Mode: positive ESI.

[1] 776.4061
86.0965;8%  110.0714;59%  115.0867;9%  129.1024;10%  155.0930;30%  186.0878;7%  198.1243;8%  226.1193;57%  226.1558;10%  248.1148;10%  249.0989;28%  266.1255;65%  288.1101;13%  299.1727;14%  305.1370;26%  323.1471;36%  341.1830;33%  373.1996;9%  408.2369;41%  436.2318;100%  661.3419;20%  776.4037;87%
Ion formula probably C34H54N11O10+. This ion alone may not settle the call. (p = 0.54). tR 165 s.
Peak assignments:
  776.4037: precursor
  288.1101: C13H14N5O3+
  266.1255: C11H16N5O3+
  249.0989: C11H13N4O3+
  248.1148: C11H14N5O2+
  226.1558: C11H20N3O2+
  226.1193: C10H16N3O3+
  198.1243: C9H16N3O2+
  186.0878: C7H12N3O3+
  155.0930: C6H11N4O+
  129.1024: C6H13N2O+
  115.0867: C5H11N2O+
  110.0714: C5H8N3+
  86.0965: C5H12N+

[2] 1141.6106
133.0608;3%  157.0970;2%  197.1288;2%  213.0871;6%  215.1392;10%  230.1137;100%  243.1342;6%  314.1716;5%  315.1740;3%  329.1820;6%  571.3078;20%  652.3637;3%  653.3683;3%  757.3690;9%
C50H85N12O18+; most likely C25H42N6O9 as [2M+H]+. No structure assigned. This ion alone may not settle the call. (p = 0.88). tR 166 s.
Peak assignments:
  243.1342: C11H19N2O4+
  230.1137: C9H16N3O4+
  215.1392: C10H19N2O3+
  213.0871: C9H13N2O4+

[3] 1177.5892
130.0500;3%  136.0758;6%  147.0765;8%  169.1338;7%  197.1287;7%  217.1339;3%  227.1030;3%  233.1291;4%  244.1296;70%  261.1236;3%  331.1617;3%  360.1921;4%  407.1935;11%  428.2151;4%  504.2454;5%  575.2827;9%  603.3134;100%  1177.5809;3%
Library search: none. Formula: undetermined. Small ions: 169.1338 C9H17N2O+, 147.0765 C5H11N2O3+, 136.0758 C8H10NO+. tR 160 s.

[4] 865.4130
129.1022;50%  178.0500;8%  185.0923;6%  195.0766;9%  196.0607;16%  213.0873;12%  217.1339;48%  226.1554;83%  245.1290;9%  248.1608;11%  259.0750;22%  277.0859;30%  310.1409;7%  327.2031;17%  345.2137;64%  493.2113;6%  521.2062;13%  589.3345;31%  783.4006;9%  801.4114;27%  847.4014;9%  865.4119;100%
Ion formula probably C42H57N8O12+. This ion alone may not settle the call. (p = 0.55). tR 163 s.
Peak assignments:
  865.4119: precursor
  847.4014: C42H55N8O11+ (loss of H2O)
  783.4006: C38H55N8O10+ (loss of C4H2O2)
  521.2062: C32H29N2O5+
  248.1608: C10H22N3O4+
  245.1290: C14H17N2O2+
  226.1554: C11H20N3O2+
  217.1339: C13H17N2O+
  213.0873: C9H13N2O4+
  196.0607: C9H10NO4+
  195.0766: C9H11N2O3+
  185.0923: C8H13N2O3+
  178.0500: C9H8NO3+
  129.1022: C6H13N2O+

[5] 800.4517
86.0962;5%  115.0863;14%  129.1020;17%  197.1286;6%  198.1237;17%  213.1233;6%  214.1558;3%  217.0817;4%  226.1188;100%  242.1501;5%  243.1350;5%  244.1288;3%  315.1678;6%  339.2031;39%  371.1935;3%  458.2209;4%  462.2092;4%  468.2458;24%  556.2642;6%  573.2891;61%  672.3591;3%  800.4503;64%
Ion formula probably C35H62N9O12+. (p = 0.54). tR 158 s.
Peak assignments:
  800.4503: precursor
  242.1501: C11H20N3O3+
  226.1188: C10H16N3O3+
  213.1233: C10H17N2O3+
  198.1237: C9H16N3O2+
  197.1286: C10H17N2O2+
  129.1020: C6H13N2O+
  115.0863: C5H11N2O+
  86.0962: C5H12N+
Structure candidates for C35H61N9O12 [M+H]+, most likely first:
  0.13 CCC(C)C(NC(=O)C(CCC(N)=O)NC(=O)C1CCCN1)C(=O)NC(C(=O)NC(CC(C)C)C(=O)NC(C(=O)NC(CCC(N)=O)C(=O)O)C(C)O)C(C)O
  0.06 CC(C)CC(NC(=O)C(CCC(N)=O)NC(=O)C1CCCN1C(=O)C(N)CO)C(=O)NC(C)C(=O)NC(C(=O)NC(CC(C)C)C(=O)NC(C)C(=O)O)C(C)O
  0.81 none of these

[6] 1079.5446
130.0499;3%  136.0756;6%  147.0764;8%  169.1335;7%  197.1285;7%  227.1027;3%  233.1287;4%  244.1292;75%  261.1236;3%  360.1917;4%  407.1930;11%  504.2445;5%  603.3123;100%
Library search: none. Formula: undetermined. Small ions: 169.1335 C9H17N2O+, 147.0764 C5H11N2O3+, 136.0756 C8H10NO+. tR 161 s.

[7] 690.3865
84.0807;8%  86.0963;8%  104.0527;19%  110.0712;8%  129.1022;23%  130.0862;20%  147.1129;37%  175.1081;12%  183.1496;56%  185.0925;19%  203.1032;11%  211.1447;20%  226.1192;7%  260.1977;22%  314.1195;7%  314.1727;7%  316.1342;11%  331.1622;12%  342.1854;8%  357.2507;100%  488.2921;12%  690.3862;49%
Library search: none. Formula: undetermined. Small ions: 147.1129 C6H15N2O2+, 130.0862 C6H12NO2+, 129.1022 C6H13N2O+, 110.0712 C5H8N3+, 86.0963 C5H12N+, 84.0807 C5H10N+. tR 157 s.

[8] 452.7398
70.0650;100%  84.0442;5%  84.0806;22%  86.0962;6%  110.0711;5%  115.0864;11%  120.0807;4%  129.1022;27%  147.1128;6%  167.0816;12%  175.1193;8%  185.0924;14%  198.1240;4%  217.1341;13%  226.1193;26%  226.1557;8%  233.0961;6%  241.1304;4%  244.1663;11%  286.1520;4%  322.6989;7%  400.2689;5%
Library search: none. Formula: undetermined. Small ions: 167.0816 C8H11N2O2+, 147.1128 C6H15N2O2+, 129.1022 C6H13N2O+, 115.0864 C5H11N2O+, 110.0711 C5H8N3+, 86.0962 C5H12N+, 84.0806 C5H10N+, 84.0442 C4H6NO+, 70.0650 C4H8N+. tR 164 s.

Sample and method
Species: Escherichia coli
Acquired on: Orbitrap ID-X
Sample: medium: LB; extract: XAD resin; method: Orbitrap ID-X LC-MS/MS
Study: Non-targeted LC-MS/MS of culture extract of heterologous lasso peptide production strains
